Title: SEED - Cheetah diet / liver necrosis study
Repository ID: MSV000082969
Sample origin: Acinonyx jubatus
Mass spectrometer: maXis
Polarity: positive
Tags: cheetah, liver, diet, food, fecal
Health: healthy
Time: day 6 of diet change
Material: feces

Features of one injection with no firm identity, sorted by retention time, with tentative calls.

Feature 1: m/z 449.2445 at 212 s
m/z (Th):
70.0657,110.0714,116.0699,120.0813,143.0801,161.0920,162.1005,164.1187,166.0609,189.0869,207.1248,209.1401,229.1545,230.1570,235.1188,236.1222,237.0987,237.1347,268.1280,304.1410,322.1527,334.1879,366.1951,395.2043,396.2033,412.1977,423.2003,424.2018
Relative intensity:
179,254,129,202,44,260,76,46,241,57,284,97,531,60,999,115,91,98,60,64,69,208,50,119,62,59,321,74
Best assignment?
Likely magnesium adduct ion: MgC17H37N4O8+.

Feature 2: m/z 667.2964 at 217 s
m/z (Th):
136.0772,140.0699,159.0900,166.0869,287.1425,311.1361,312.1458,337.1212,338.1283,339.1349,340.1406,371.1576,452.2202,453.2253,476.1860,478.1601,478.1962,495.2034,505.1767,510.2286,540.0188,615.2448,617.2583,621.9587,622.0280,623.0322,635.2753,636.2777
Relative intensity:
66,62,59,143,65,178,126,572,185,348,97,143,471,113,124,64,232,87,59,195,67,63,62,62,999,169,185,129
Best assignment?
Ion formula probably C34H43N4O10+. This scan alone may not settle the call.
Peak assignments: 166.0869 C9H12NO2+; 311.1361 C13H19N4O5+; 312.1458 C15H22NO6+; 337.1212 C22H15N3O+•; 339.1349 C19H19N2O4+; 371.1576 C15H23N4O7+; 476.1860 C31H26NO4+; 478.1962 C23H30N2O9+•; 495.2034 C28H31O8+; 505.1767 C31H25N2O5+; 510.2286 C32H32NO5+; 615.2448 C33H35N4O8+ (CH8O2 lost)

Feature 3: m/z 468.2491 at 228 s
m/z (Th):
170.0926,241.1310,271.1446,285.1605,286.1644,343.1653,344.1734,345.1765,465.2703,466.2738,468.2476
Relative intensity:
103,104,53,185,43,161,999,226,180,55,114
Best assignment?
Ion formula probably C26H34N3O5+. Possibly formed in the source.
Peak assignments: 170.0926 C7H12N3O2+; 241.1310 C12H19NO4+•; 271.1446 C16H19N2O2+; 285.1605 C17H21N2O2+; 343.1653 C19H23N2O4+; 344.1734 C19H24N2O4+•; 468.2476 C26H34N3O5+ (precursor)
